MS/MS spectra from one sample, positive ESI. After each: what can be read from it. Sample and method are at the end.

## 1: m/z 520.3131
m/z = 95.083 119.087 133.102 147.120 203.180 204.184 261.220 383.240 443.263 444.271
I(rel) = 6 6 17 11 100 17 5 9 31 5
annotation = - - - - [C15H23+] - [C18H29O+] [C21H35O6+ (loss of C4H11NO4)] [C23H39O8+ (loss of C2H7NO2)] -
What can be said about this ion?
Ion formula probably C25H46NO10+. Estimated probability 0.70. RT 6.0 min.

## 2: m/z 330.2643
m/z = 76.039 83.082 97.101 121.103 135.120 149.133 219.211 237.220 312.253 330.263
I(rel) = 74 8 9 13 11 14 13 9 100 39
annotation = [C2H6NO2+] - [C7H13+] - - [C11H17+ (loss of C7H19NO4)] [C16H27+ (loss of C2H9NO4)] [C16H29O+ (loss of C2H7NO3)] [C18H34NO3+ (loss of H2O)] [C18H36NO4+ (precursor)]
Best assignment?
[M+H]+ of C18H35NO4; probably 3-hydroxyhexadecanoyl glycine, CCCCCCCCCCCCCC(O)CC(=O)NCC(=O)O or a near isomer. Estimated probability 0.79. RT 6.0 min.
Ranked candidates for C18H35NO4 [M+H]+: 3-hydroxyhexadecanoyl glycine, CCCCCCCCCCCCCC(O)CC(=O)NCC(=O)O, p=79%; other, p=21%

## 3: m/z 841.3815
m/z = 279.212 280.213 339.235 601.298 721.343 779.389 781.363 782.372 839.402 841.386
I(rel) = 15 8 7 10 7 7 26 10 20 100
annotation = [C21H27+] - - [C31H46NaO10+] - - - - - [C39H62NaO18+ (precursor)]
Best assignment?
Ion formula probably C39H62NaO18+. This ion alone may not settle the call. Estimated probability 0.75. RT 6.0 min.

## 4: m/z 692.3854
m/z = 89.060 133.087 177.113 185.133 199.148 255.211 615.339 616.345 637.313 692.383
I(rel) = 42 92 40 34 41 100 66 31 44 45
annotation = [C4H9O2+] - - [C14H17+] [C15H19+] [C19H27+] [C31H51O12+ (loss of C2H7NO2)] - - [C33H58NO14+ (precursor)]
Which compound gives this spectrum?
Ion formula probably C33H58NO14+. A better scan would help confirm this. Estimated probability 0.79. RT 6.1 min.

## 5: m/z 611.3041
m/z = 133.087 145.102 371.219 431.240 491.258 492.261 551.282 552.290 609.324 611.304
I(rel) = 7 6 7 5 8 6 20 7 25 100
annotation = - - [C21H32NaO4+] [C23H36NaO6+ (loss of C6H12O6)] [C25H40NaO8+ (loss of C4H8O4)] - [C27H44NaO10+ (loss of C2H4O2)] - - [C29H48NaO12+ (precursor)]
Best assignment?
Ion formula probably C29H48NaO12+. A better scan would help confirm this. Estimated probability 0.82. RT 5.9 min.

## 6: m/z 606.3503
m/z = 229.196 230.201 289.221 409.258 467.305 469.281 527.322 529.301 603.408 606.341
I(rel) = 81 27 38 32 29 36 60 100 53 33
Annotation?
Ion formula probably C29H52NO12+. A better scan would help confirm this. RT 5.9 min.

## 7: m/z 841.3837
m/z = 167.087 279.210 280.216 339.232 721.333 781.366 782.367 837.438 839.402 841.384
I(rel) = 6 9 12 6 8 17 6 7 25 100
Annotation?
Ion formula probably C39H62NaO18+. This ion alone may not settle the call. RT 6.0 min.

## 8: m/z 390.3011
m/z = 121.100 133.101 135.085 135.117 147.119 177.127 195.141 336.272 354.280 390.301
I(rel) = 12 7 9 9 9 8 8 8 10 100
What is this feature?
The ion is C24H40NO3+. RT 6.0 min.

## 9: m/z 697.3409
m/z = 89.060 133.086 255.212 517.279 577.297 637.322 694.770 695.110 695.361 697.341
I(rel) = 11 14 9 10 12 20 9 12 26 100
annotation = [C4H9O2+] - [C19H27+] [C27H42NaO8+ (loss of C6H12O6)] - - - - - [C33H54NaO14+ (precursor)]
What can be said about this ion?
Ion formula probably C33H54NaO14+. A better scan would help confirm this. Estimated probability 0.76. RT 6.1 min.

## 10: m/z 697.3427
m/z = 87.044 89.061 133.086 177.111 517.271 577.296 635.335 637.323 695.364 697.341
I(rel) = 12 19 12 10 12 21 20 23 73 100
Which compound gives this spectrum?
Ion formula probably C33H54NaO14+. A better scan would help confirm this. RT 6.0 min.

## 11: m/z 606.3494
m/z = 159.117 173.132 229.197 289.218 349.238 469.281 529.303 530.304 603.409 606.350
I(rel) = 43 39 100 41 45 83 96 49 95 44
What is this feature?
Ion formula probably C29H52NO12+. A better scan would help confirm this. RT 5.9 min.

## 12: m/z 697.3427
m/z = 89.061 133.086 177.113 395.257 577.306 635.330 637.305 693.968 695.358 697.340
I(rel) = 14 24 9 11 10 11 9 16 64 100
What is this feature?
Ion formula probably C33H54NaO14+. A better scan would help confirm this. RT 6.0 min.

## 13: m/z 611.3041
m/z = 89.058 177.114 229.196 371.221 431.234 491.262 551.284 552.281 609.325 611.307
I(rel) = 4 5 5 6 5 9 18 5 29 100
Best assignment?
Ion formula probably C29H48NaO12+. A better scan would help confirm this. RT 5.9 min.

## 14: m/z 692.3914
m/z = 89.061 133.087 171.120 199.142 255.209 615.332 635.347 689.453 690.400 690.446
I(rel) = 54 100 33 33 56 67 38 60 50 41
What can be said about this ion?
No formula scored well. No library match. RT 5.9 min.

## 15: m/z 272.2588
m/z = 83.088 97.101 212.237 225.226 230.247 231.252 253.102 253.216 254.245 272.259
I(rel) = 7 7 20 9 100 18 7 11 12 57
annotation = - [C7H13+ (loss of C9H21NO2)] [C14H30N+ (loss of C2H4O2)] - [C14H32NO+ (loss of C2H2O)] - - - - [C16H34NO2+ (precursor)]
Identity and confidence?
The ion is C16H34NO2+. A better scan would help confirm this. Estimated probability 0.97. RT 6.0 min.

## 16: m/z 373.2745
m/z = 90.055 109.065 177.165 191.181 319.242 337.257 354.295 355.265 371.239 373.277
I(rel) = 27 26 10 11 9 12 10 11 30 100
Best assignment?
Neutral losses: H2O to 355.265, 3 H2O to 319.242. Small ions: 109.065 C7H9O+, 90.055 C3H8NO2+. No formula scored well. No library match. RT 5.9 min.

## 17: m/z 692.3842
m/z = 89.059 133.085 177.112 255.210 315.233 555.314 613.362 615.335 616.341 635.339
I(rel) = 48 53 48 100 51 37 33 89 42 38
annotation = [C4H9O2+] - - [C19H27+] - [C29H47O10+ (loss of C4H11NO4)] - [C31H51O12+ (loss of C2H7NO2)] - -
Which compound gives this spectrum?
Ion formula probably C33H58NO14+. A better scan would help confirm this. Estimated probability 0.79. RT 6.1 min.

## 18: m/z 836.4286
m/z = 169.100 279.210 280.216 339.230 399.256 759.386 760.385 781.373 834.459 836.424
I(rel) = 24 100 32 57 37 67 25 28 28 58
annotation = [C13H13+] [C21H27+] - [C23H31O2+] [C18H39O9+] [C33H61NO18+•] [C37H60O16+•] [C35H59NO18+•] - [C39H66NO18+ (precursor)]
What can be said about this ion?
Ion formula probably C39H66NO18+. A better scan would help confirm this. Estimated probability 0.80. RT 6.0 min.

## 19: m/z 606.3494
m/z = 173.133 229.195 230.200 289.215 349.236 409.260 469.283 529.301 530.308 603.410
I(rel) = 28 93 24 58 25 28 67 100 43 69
annotation = - [C17H25+] - [C19H29O2+] [C21H33O4+] [C23H37O6+ (loss of C6H15NO6)] [C28H39NO5+•] [C27H45O10+ (loss of C2H7NO2)] [C27H46O10+•] -
What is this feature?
Ion formula probably C29H52NO12+. A better scan would help confirm this. Estimated probability 0.77. RT 6.0 min.

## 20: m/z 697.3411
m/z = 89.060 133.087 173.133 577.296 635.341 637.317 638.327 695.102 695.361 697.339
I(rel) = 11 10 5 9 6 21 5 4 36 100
annotation = [C4H9O2+] - [C13H17+] [C29H46NaO10+ (loss of C4H8O4)] [C32H52NaO11+ (loss of CH2O3)] [C31H50NaO12+ (loss of C2H4O2)] - - - [C33H54NaO14+ (precursor)]
Which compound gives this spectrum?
Ion formula probably C33H54NaO14+. A better scan would help confirm this. Estimated probability 0.76. RT 6.0 min.

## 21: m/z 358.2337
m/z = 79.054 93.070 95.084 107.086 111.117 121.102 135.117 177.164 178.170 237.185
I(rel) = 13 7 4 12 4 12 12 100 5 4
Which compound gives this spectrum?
Small ions: 135.117 C10H15+, 107.086 C8H11+, 93.070 C7H9+, 79.054 C6H7+. Candidate ion formulas, none certain: C17H32N3O5+ 0.24. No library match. RT 5.9 min.

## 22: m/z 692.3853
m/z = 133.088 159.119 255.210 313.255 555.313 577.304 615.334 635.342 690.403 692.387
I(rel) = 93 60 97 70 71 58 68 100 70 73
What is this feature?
Ion formula probably C33H58NO14+. A better scan would help confirm this. RT 6.0 min.

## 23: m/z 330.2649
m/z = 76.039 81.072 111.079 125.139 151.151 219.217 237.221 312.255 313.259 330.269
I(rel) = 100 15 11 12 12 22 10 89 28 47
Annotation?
The ion is C18H36NO4+. A better scan would help confirm this. RT 6.1 min.

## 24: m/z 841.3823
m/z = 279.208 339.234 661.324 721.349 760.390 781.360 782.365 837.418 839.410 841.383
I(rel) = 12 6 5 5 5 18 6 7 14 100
annotation = - - - - [C37H60O16+•] [C37H58NaO16+ (loss of C2H4O2)] - - - [C39H62NaO18+ (precursor)]
Which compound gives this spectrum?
Ion formula probably C39H62NaO18+. This ion alone may not settle the call. Estimated probability 0.78. RT 6.0 min.

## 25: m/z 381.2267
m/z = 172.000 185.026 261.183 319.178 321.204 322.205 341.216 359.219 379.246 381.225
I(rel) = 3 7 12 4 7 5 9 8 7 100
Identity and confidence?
Ion formula probably C19H34NaO6+. A better scan would help confirm this. RT 6.1 min.

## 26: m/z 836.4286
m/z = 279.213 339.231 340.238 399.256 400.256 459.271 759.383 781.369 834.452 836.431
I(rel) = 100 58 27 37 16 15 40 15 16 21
annotation = - [C23H31O2+] [C23H32O2+•] [C18H39O9+] - [C27H39O6+] [C37H59O16+ (loss of C2H7NO2)] [C35H59NO18+•] - [C39H66NO18+ (precursor)]
Annotation?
Ion formula probably C39H66NO18+. A better scan would help confirm this. Estimated probability 0.80. RT 6.0 min.

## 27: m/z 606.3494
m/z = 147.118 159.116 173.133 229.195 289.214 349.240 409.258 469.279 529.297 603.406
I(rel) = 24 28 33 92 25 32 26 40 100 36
annotation = - [C12H15+] [C13H17+] [C17H25+] [C19H29O2+] - [C23H37O6+ (loss of C6H15NO6)] [C25H41O8+ (loss of C4H11NO4)] [C27H45O10+ (loss of C2H7NO2)] -
What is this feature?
Ion formula probably C29H52NO12+. A better scan would help confirm this. Estimated probability 0.77. RT 6.0 min.

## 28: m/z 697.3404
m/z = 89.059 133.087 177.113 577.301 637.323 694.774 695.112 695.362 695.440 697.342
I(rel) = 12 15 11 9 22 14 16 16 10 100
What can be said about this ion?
Ion formula probably C33H54NaO14+. A better scan would help confirm this. RT 6.1 min.

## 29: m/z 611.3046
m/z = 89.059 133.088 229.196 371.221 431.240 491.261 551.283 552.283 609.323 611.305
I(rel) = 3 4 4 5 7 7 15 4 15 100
annotation = [C4H9O2+] - [C17H25+] [C21H32NaO4+] [C23H36NaO6+ (loss of C6H12O6)] - - - - [C29H48NaO12+ (precursor)]
Which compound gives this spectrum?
Ion formula probably C29H48NaO12+. A better scan would help confirm this. Estimated probability 0.82. RT 6.0 min.

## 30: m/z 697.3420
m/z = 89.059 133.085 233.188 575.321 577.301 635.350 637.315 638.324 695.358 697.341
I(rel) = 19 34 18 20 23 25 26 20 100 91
annotation = [C4H9O2+] - - - [C31H45O10+ (loss of C2H9NaO4)] - [C31H50NaO12+ (loss of C2H4O2)] [C31H51NaO12+•] - [C33H54NaO14+ (precursor)]
What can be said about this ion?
Ion formula probably C33H54NaO14+. A better scan would help confirm this. Estimated probability 0.74. RT 6.0 min.

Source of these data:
Species: Homo sapiens
Instrument: maXis impact HD
Preparation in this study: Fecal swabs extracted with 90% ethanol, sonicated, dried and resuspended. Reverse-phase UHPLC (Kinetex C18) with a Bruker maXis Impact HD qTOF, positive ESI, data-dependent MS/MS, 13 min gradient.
Extract: 90% ethanol-water
Material: stool (fecal swab)
Method: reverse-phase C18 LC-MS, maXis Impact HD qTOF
Study: American Gut Phase 1 - Metabolomics
